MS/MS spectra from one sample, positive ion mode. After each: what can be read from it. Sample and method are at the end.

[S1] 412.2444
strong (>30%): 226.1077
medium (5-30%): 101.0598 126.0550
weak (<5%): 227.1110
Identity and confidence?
Ranked ion formulas (unconfirmed): C20H34N3O6+ 0.33. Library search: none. tR 0.7 min.

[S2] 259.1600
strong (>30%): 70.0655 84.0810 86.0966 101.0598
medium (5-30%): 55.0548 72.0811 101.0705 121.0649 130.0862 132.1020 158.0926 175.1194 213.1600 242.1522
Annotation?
By mass alone: 101.0705 C4H9N2O+, 86.0966 C5H12N+, 84.0810 C5H10N+, 72.0811 C4H10N+, 70.0655 C4H8N+, 55.0548 C4H7+. Commonly read as 86.0966 (leucine or isoleucine immonium), 84.0810 (lysine or pipecolate immonium), 70.0655 (proline immonium), though other structures fit. No confident formula. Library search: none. tR 0.7 min.

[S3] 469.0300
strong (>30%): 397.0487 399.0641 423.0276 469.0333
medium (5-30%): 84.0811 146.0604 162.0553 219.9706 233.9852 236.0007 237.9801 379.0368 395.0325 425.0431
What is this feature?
By mass alone: 84.0811 C5H10N+. No confident formula. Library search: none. tR 0.8 min.

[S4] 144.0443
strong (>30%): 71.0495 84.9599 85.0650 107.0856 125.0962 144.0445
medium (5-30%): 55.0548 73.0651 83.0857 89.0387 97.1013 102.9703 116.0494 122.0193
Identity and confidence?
Best ion formula, uncertain: C9H6NO+. A better scan would help confirm this. Much of the strong signal is not assigned to this ion. tR 0.9 min.

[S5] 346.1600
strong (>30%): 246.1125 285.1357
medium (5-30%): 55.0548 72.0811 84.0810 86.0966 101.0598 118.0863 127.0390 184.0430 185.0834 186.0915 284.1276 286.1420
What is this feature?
By mass alone: 118.0863 C5H12NO2+, 86.0966 C5H12N+, 84.0810 C5H10N+, 72.0811 C4H10N+, 55.0548 C4H7+. Commonly read as 84.0810 (lysine or pipecolate immonium), though other structures fit. No confident formula. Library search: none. tR 1.0 min.

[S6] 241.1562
strong (>30%): 84.0809 [C5H10N+ (loss of C7H11NO3)] 241.1542 [precursor]
medium (5-30%): 70.0655 [C4H8N+ (loss of C8H13NO3)] 82.0654 [C5H8N+ (loss of C7H13NO3)] 98.0601 [C5H8NO+ (loss of C7H13NO2)] 101.0599 [C5H9O2+ (loss of C7H12N2O)] 124.0758 [C7H10NO+ (loss of C5H11NO2)] 140.0706 [C7H10NO2+ (loss of C5H11NO)] 144.0809 [C10H10N+ (loss of C2H11NO3)] 152.0706 [C8H10NO2+ (loss of C4H11NO)] 178.0499 195.1495 [C11H19N2O+ (loss of CH2O2)] 223.1457 [C12H19N2O2+ (loss of H2O)] 224.0919
Best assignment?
Best ion formula, uncertain: C12H21N2O3+. This spectrum alone may not be enough to confirm it. tR 1.0 min.

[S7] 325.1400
strong (>30%): 70.0655 [C4H8N+] 84.0810 [C5H10N+] 111.0442 [C6H7O2+] 166.0613 225.1236 [C11H17N2O3+ (loss of C4H4O3)] 325.1431 [precursor]
medium (5-30%): 55.0548 [C4H7+] 83.0494 [C5H7O+] 101.0598 [C5H9O2+] 116.0708 [C5H10NO2+] 120.0809 [C8H10N+] 125.0711 [C6H9N2O+] 127.0390 [C6H7O3+ (loss of C9H14N2O3)] 130.0863 [C6H12NO2+ (loss of C9H9NO4)]
What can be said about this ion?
Likely formula C15H20N2O6 ([M+H]+, ion C15H21N2O6+). tR 1.0 min.

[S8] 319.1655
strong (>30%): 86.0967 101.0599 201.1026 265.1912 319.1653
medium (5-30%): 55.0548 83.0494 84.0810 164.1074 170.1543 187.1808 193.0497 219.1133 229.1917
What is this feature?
By mass alone: 86.0967 C5H12N+, 84.0810 C5H10N+, 55.0548 C4H7+. Commonly read as 86.0967 (leucine or isoleucine immonium), 84.0810 (lysine or pipecolate immonium), though other structures fit. No confident formula. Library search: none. tR 1.1 min.

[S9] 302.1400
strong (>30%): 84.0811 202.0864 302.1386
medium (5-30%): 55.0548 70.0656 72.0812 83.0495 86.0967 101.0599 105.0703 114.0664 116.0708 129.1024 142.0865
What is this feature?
By mass alone: 116.0708 C5H10NO2+, 105.0703 C8H9+, 86.0967 C5H12N+, 84.0811 C5H10N+, 72.0812 C4H10N+, 70.0656 C4H8N+, 55.0548 C4H7+. Commonly read as 86.0967 (leucine or isoleucine immonium), 84.0811 (lysine or pipecolate immonium), 70.0656 (proline immonium), though other structures fit. No confident formula. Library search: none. tR 1.2 min.

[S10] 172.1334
strong (>30%): 109.1014 [C8H13+ (loss of CH5NO2)] 154.0865 154.1229 [C9H16NO+ (loss of H2O)] 172.1335 [precursor]
medium (5-30%): 56.0501 [C3H6N+ (loss of C6H12O2)] 67.0547 [C5H7+ (loss of C4H11NO2)] 69.0704 [C5H9+ (loss of C4H9NO2)] 89.0711 95.0857 [C7H11+ (loss of C2H7NO2)] 109.0650 [C7H9O+ (loss of C2H9NO)] 125.0600 137.0963 [C9H13O+ (loss of H2O + NH3)] 148.9773 150.0146
What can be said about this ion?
Likely formula C9H17NO2 ([M+H]+, ion C9H18NO2+). tR 1.3 min.

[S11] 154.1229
strong (>30%): 56.0501 [C3H6N+ (loss of C6H10O)] 67.0547 [C5H7+ (loss of C4H9NO)] 72.9375 95.0493 [C6H7O+ (loss of C3H9N)] 95.0857 [C7H11+ (loss of C2H5NO)] 97.0650 [C6H9O+ (loss of C3H7N)] 109.1014 [C8H13+ (loss of CH3NO)] 113.9639 131.9744 154.1228 [precursor]
medium (5-30%): 93.0701 [C7H9+ (loss of C2H7NO)] 99.0443 109.0649 [C7H9O+ (loss of C2H7N)] 137.0963 [C9H13O+ (loss of NH3)]
What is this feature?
Likely formula C9H15NO ([M+H]+, ion C9H16NO+). tR 1.3 min.

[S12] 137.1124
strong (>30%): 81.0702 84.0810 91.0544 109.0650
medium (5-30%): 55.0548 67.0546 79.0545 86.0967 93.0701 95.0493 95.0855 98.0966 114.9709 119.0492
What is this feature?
No confident formula. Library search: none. tR 1.3 min.

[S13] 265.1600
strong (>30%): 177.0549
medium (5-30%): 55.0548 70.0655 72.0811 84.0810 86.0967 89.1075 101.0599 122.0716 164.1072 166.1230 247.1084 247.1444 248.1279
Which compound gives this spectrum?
By mass alone: 89.1075 C4H13N2+, 86.0967 C5H12N+, 84.0810 C5H10N+, 72.0811 C4H10N+, 70.0655 C4H8N+, 55.0548 C4H7+. Commonly read as 86.0967 (leucine or isoleucine immonium), 84.0810 (lysine or pipecolate immonium), though other structures fit. No confident formula. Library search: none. tR 1.4 min.

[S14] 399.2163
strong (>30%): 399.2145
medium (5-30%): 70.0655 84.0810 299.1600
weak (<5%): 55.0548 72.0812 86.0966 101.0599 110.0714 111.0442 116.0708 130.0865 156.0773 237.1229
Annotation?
By mass alone: 116.0708 C5H10NO2+, 86.0966 C5H12N+, 84.0810 C5H10N+, 72.0812 C4H10N+, 70.0655 C4H8N+, 55.0548 C4H7+. Commonly read as 86.0966 (leucine or isoleucine immonium), 84.0810 (lysine or pipecolate immonium), 70.0655 (proline immonium), though other structures fit. No confident formula. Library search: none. tR 1.5 min.

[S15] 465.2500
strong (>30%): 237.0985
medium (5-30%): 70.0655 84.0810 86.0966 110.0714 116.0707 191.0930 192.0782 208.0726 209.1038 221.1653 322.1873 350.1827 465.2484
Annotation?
By mass alone: 116.0707 C5H10NO2+, 86.0966 C5H12N+, 84.0810 C5H10N+, 70.0655 C4H8N+. Commonly read as 86.0966 (leucine or isoleucine immonium), 84.0810 (lysine or pipecolate immonium), though other structures fit. No confident formula. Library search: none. tR 1.7 min.

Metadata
Acquired on: Q Exactive
Method: C18 positive ESI, Q Exactive
Run type: blank
Dataset: Amerindians UrbanizationGradient
